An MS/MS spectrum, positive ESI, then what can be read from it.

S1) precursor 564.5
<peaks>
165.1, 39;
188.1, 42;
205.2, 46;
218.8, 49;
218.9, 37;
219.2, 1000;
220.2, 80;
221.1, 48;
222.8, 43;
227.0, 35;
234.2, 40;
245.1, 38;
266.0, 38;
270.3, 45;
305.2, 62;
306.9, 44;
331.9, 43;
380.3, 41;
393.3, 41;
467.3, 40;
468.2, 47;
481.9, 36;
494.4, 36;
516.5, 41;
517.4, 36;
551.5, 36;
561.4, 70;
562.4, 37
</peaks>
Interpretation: Ion formula probably C35H66NO4+. Eluted at 447 s.

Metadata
Species: Pseudomonas
Mass spectrometer: maXis
Preparation in this study: Bacterial cultures extracted with ethyl acetate or methanol; LC-MS on a maXis qTOF.
Extract: ethyl acetate
Dataset: Pseudomonas Isolates HumanLung CF
